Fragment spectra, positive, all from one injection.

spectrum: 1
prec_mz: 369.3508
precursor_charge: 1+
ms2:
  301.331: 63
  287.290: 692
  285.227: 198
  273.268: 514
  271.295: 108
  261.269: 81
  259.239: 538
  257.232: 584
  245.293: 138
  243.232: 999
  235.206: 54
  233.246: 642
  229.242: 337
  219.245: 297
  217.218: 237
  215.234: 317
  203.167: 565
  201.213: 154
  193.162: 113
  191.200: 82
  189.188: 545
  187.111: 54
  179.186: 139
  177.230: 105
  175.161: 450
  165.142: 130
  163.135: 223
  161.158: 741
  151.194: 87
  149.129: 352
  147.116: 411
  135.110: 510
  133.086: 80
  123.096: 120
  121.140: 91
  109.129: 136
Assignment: Best ion formula, uncertain: C27H45+. This scan alone may not settle the call. Some main peaks are unassigned, so the spectrum may be mixed. RT 29.6 min.

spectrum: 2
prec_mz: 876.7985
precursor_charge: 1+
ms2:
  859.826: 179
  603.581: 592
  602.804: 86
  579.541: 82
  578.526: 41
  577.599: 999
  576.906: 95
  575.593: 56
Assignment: Composition C55H106NO6+; not identified further. This scan alone may not settle the call. RT 29.7 min.

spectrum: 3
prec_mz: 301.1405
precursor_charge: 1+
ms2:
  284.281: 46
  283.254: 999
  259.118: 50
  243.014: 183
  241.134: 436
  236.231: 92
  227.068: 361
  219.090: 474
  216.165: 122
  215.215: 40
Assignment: Composition C16H22NaO4+; not identified further. Another ion of the same compound would help confirm this. RT 29.7 min.

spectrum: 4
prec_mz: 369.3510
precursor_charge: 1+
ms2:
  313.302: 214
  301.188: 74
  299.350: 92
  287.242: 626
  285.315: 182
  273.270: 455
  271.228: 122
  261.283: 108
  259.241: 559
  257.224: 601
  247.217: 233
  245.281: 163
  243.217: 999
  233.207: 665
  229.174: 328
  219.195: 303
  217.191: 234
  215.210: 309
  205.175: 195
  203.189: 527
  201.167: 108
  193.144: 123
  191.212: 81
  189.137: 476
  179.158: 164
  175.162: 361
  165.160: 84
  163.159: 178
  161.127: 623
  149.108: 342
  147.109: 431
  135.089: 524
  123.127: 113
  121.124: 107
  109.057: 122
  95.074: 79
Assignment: Best ion formula, uncertain: C27H45+. This scan alone may not settle the call. Some main peaks are unassigned, so the spectrum may be mixed. RT 29.8 min.

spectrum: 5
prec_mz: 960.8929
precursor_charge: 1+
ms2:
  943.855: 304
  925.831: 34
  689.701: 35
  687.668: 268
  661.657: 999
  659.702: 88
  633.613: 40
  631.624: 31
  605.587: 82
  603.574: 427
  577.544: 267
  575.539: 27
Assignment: Best ion formula, uncertain: C61H118NO6+. This scan alone may not settle the call. RT 29.9 min.

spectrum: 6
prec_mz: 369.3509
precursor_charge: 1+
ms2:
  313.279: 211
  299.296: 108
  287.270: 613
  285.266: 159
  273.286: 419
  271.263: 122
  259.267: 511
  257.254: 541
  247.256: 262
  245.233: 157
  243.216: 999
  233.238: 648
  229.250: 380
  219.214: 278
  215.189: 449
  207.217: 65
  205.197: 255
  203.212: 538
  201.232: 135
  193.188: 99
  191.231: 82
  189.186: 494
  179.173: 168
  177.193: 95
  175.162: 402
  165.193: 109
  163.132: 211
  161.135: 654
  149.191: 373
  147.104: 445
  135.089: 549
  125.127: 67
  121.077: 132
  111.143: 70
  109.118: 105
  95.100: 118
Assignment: Best ion formula, uncertain: C27H45+. This scan alone may not settle the call. Some main peaks are unassigned, so the spectrum may be mixed. RT 29.9 min.

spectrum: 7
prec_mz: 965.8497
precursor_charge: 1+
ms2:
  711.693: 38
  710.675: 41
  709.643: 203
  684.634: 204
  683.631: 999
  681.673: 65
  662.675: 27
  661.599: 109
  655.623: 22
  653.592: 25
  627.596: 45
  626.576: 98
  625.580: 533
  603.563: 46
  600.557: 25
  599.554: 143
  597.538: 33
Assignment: Composition C63H113O6+; not identified further. This scan alone may not settle the call. RT 30.0 min.

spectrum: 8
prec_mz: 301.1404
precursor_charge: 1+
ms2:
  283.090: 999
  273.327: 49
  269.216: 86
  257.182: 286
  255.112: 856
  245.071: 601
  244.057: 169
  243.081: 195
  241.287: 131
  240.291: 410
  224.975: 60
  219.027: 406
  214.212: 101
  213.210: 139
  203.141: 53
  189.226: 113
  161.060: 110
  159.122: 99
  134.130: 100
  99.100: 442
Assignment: Best ion formula, uncertain: C16H22NaO4+. This scan alone may not settle the call. RT 30.0 min.

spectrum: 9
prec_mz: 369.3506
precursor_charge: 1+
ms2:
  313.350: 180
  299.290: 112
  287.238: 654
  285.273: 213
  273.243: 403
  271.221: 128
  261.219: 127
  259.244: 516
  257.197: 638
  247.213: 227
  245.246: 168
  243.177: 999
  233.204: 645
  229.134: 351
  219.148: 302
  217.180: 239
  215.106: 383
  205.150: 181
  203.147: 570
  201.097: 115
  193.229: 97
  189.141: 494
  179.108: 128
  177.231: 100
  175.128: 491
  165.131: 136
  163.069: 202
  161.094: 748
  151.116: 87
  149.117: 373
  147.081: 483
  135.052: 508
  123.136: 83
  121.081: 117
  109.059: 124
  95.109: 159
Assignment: Composition C27H45+; not identified further. This scan alone may not settle the call. Some main peaks are unassigned, so the spectrum may be mixed. RT 30.1 min.

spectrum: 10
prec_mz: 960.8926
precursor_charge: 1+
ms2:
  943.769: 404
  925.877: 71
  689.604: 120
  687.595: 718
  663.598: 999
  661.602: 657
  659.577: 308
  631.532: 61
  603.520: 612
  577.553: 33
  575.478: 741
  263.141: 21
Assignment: Composition C61H118NO6+; not identified further. This scan alone may not settle the call. RT 30.1 min.

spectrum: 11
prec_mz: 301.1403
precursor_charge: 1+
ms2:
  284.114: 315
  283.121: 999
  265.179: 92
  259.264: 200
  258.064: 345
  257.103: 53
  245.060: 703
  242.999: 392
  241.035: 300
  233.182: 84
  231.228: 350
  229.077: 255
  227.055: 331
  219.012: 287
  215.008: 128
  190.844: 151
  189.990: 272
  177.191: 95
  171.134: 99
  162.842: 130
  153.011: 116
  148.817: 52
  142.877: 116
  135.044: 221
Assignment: Best ion formula, uncertain: C16H22NaO4+. This scan alone may not settle the call. RT 30.1 min.

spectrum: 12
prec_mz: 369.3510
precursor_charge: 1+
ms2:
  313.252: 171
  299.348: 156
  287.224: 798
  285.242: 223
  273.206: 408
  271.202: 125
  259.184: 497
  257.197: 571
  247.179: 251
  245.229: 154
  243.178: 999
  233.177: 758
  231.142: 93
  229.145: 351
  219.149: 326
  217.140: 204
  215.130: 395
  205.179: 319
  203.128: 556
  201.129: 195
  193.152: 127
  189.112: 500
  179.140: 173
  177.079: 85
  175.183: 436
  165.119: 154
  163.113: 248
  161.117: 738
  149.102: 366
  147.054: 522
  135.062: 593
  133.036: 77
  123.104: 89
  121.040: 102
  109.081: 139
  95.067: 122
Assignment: Composition C27H45+; not identified further. This scan alone may not settle the call. Some main peaks are unassigned, so the spectrum may be mixed. RT 30.3 min.

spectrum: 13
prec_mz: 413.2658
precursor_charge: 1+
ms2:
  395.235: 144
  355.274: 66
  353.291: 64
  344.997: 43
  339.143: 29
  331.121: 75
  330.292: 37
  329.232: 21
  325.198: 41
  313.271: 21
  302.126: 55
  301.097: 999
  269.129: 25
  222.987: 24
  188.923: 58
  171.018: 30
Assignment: Best ion formula, uncertain: C24H38NaO4+. This scan alone may not settle the call. RT 30.4 min.

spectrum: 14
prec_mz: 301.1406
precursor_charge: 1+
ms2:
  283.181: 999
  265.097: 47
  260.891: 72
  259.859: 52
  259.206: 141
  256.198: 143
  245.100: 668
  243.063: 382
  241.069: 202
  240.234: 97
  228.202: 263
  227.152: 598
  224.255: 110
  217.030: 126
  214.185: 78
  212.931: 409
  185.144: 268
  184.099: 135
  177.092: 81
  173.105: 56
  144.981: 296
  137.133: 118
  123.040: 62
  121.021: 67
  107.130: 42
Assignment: Best ion formula, uncertain: C16H22NaO4+. This scan alone may not settle the call. RT 30.4 min.

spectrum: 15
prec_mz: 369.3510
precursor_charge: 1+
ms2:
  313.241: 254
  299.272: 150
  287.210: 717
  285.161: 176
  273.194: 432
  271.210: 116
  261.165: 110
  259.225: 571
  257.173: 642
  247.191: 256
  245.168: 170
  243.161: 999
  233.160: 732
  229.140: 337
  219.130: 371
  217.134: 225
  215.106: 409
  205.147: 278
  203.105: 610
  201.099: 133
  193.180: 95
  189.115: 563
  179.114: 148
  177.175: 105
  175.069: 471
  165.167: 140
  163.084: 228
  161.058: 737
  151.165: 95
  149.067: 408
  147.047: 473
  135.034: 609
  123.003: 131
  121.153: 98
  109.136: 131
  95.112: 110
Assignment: Composition C27H45+; not identified further. This scan alone may not settle the call. Some main peaks are unassigned, so the spectrum may be mixed. RT 30.5 min.

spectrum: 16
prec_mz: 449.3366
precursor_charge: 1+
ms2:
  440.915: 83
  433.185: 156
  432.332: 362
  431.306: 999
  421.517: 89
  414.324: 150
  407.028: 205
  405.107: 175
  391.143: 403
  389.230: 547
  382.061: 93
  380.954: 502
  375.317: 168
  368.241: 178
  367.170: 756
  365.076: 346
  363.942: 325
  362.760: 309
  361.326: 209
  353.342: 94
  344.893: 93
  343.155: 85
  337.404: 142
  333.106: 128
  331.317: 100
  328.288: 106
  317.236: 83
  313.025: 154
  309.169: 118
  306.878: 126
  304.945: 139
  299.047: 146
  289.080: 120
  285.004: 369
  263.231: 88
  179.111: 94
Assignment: Best ion formula, uncertain: C26H45N2O4+. This scan alone may not settle the call. Some main peaks are unassigned, so the spectrum may be mixed. RT 30.5 min.

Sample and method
Organism or sample type: Homo sapiens
Instrument: LTQ Velos ETD
Clinical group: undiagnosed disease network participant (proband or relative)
Method: LC-MS/MS lipidomics positive mode
Material: blood plasma
Data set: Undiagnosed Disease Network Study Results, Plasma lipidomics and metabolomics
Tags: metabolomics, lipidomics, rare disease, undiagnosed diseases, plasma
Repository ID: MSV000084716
